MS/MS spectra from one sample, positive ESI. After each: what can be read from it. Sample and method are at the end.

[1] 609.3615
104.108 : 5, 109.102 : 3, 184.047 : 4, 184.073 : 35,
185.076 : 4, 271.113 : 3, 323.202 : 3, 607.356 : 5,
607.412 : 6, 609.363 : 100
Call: Not annotated. It comes off at 8.9 min.

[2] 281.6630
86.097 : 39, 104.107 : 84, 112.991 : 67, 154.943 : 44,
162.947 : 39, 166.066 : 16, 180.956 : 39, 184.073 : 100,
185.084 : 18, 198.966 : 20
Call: No confident match or formula. It comes off at 8.7 min.

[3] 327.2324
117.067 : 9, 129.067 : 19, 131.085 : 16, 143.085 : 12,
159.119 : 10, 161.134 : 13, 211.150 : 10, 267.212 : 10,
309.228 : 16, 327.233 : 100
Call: Ion formula probably C22H31O2+. It comes off at 8.5 min.

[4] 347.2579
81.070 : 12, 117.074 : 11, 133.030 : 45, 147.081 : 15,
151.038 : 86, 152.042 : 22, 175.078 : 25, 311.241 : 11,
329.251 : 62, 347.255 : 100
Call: Low-mass fragments fit 81.070 C6H9+. It comes off at 8.7 min.

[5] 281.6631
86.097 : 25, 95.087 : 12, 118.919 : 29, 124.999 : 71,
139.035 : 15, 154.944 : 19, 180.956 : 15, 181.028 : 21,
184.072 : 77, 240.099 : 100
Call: No confident match or formula. It comes off at 8.6 min.

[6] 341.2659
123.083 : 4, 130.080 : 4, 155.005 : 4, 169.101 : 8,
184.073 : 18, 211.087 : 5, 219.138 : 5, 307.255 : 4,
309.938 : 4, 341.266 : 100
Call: No confident match or formula. It comes off at 9.1 min.

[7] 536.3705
86.097 : 11 <C5H12N+>, 104.107 : 26 <C5H14NO+>, 125.000 : 12 <C2H6O4P+>, 146.984 : 5 <C4H4O4P+>,
184.073 : 100 <C5H15NO4P+>, 185.076 : 8, 487.281 : 8, 524.373 : 19,
534.394 : 38, 536.372 : 20 <precursor>
Call: Likely the lipid LPC 19:1 (C27H54NO7P, [M+H]+). Estimated probability 0.78. It comes off at 8.6 min.

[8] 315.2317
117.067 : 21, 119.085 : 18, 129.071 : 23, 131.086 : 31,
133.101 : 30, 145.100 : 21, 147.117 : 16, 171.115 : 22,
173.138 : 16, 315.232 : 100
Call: Ion formula C21H31O2+; adduct and structure open. It comes off at 9.0 min.

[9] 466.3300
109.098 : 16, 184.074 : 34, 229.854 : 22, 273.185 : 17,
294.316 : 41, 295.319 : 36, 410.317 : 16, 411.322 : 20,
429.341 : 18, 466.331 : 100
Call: Ion formula probably C23H49NO6P+. It comes off at 9.0 min.

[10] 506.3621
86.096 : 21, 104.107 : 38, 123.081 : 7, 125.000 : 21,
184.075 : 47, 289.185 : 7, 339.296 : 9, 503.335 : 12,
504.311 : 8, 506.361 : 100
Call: Ion formula probably C26H53NO6P+. It comes off at 8.5 min.

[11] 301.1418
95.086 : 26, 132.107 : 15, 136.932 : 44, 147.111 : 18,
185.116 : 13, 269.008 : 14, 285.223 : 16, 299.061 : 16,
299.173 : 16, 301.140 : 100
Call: Low-mass fragments fit 95.086 C7H11+. It comes off at 8.5 min.

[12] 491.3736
184.072 : 21, 249.184 : 15, 343.270 : 13, 377.271 : 19,
379.289 : 11, 455.352 : 29 <C30H47O3+ (loss of 2 H2O)>, 456.358 : 12, 473.364 : 100 <C30H49O4+ (loss of H2O)>,
474.366 : 18, 488.367 : 9
Call: Ion formula C30H51O5+; adduct and structure open. A better scan would help confirm this. Estimated probability 0.93. It comes off at 9.0 min.

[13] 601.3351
104.106 : 4, 155.009 : 11, 341.306 : 100 <C21H41O3+>, 342.312 : 27,
343.312 : 4, 421.275 : 4, 565.319 : 5, 583.332 : 9,
584.331 : 3
Call: A weak lead: LPI 18:0, C27H53O12P, [M+H]+. A better scan would help confirm this. Estimated probability 0.69. It comes off at 8.7 min.

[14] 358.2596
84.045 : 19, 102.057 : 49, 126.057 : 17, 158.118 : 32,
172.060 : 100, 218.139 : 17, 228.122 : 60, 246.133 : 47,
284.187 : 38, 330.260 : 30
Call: Ion C19H36NO5+, likely [M+H]+ of C19H35NO5; structure open. It comes off at 8.5 min.

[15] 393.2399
85.101 : 7 <C6H13+>, 97.101 : 8 <C7H13+>, 98.984 : 21 <H4O4P+>, 123.116 : 9,
128.020 : 6, 155.010 : 100 <C3H8O5P+>, 184.073 : 10, 239.237 : 33 <C16H31O+>,
240.241 : 9, 264.268 : 7
Call: Ion formula probably C19H38O6P+. Estimated probability 0.86. It comes off at 8.6 min.
Candidates for C19H37O6P [M+H]+, with the chance of each: CPA(16:0/0:0), CCCCCCCCCCCCCCCC(=O)OCC1COP(=O)(O)O1 44%; none of these 56%

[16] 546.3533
86.097 : 8 <C5H12N+>, 104.107 : 5 <C5H14NO+>, 146.982 : 27 <C2H5NaO4P+>, 341.306 : 23 <C21H41O3+>,
487.281 : 24 <C23H45NaO7P+ (loss of C3H9N)>, 488.284 : 5, 543.346 : 17, 543.845 : 12,
544.345 : 5, 546.354 : 100 <precursor>
Call: Likely the lipid LPC 18:0 (C26H54NO7P, [M+Na]+). Estimated probability 0.76. It comes off at 8.6 min.

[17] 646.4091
124.998 : 10, 147.085 : 3, 184.035 : 4, 184.073 : 100 <C9H12O4+•>,
185.080 : 6, 333.239 : 4, 504.271 : 4, 646.404 : 13 <precursor>
Call: Ion formula probably C33H61NO9P+. A better scan would help confirm this. Estimated probability 0.72. It comes off at 8.9 min.

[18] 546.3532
86.096 : 14 <C5H12N+>, 104.108 : 13 <C5H14NO+>, 146.982 : 39 <C2H5NaO4P+>, 184.074 : 13,
341.305 : 30 <C21H41O3+>, 342.303 : 6, 487.278 : 24, 543.343 : 14,
544.337 : 12, 546.355 : 100 <precursor>
Call: Likely the lipid LPC 18:0 (C26H54NO7P, [M+Na]+). Estimated probability 0.74. It comes off at 8.6 min.

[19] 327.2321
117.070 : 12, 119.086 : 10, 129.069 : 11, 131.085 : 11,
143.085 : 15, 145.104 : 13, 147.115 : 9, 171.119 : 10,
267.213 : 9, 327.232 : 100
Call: Ion formula probably C22H31O2+. It comes off at 8.5 min.

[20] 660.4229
124.998 : 8, 184.073 : 100 <C5H15NO4P+>, 185.076 : 5, 658.412 : 4,
660.425 : 39 <precursor>
Call: Ion formula probably C34H63NO9P+. A better scan would help confirm this. Estimated probability 0.72. It comes off at 9.1 min.

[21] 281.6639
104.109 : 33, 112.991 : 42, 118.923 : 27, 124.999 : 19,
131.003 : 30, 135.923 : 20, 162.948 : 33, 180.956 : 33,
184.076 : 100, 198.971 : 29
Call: No annotation. It comes off at 8.7 min.

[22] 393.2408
83.086 : 7 <C6H11+>, 95.085 : 9 <C7H11+>, 97.104 : 7, 109.100 : 9,
155.011 : 100 <C3H8O5P+>, 198.967 : 8, 239.237 : 29 <C16H31O+>, 371.264 : 8,
391.211 : 7, 393.244 : 12 <precursor>
Call: Ion formula probably C19H38O6P+. Estimated probability 0.66. It comes off at 8.7 min.

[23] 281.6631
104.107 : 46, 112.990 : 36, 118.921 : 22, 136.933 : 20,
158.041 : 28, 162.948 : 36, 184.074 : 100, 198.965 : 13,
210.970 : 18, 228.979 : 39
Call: Unassigned. It comes off at 8.8 min.

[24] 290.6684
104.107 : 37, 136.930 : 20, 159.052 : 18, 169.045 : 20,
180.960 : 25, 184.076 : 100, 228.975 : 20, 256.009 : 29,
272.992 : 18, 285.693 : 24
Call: No confident match or formula. It comes off at 8.8 min.

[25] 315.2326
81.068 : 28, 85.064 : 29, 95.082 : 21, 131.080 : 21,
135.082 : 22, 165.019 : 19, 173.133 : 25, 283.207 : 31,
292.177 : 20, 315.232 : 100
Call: Ion formula C21H31O2+; adduct and structure open. A better scan would help confirm this. Some main peaks are unassigned, so the spectrum may be mixed. It comes off at 9.0 min.

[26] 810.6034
86.095 : 3, 125.001 : 6 <C2H6O4P+>, 146.980 : 4, 184.074 : 100 <C5H15NO4P+>,
185.076 : 8, 487.282 : 4, 546.355 : 6 <C28H53NO7P+>, 810.600 : 17 <precursor>
Call: Ion C46H85NO8P+, likely [M+H]+ of C46H84NO8P; structure open. Likely class: Glycerophospholipids. Estimated probability 0.90. It comes off at 8.6 min.

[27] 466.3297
142.028 : 6, 155.010 : 9 <C3H8O5P+>, 184.075 : 8, 294.315 : 61 <C20H40N+>,
295.319 : 11, 312.326 : 24 <C20H42NO+>, 392.296 : 7, 425.309 : 10,
448.323 : 8, 466.331 : 100 <precursor>
Call: Likely the lipid LPE O-18:1 (C23H48NO6P, [M+H]+). Estimated probability 0.74. It comes off at 8.9 min.

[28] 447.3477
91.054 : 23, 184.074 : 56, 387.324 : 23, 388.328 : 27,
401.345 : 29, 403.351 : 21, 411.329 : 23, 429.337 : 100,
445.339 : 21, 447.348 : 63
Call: Losses from the precursor: H2O to 429.337. Low-mass fragments fit 91.054 C7H7+. It comes off at 9.0 min.

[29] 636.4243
86.096 : 4, 125.001 : 5, 184.073 : 100 <C5H15NO4P+>, 185.077 : 5,
636.428 : 37 <precursor>
Call: A weak lead: PC 24:1;O, C32H62NO9P, [M+H]+. A better scan would help confirm this. Estimated probability 0.60. It comes off at 9.0 min.

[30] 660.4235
125.001 : 6 <C2H6O4P+>, 184.073 : 100 <C5H15NO4P+>, 660.425 : 33 <precursor>
Call: Ion formula probably C34H63NO9P+. A better scan would help confirm this. Estimated probability 0.72. It comes off at 9.1 min.

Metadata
Organism: Homo sapiens
Mass spectrometer: maXis 4G
Preparation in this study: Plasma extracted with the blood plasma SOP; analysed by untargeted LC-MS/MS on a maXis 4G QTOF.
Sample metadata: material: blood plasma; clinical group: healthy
Study: Nobel twin study blood plasma
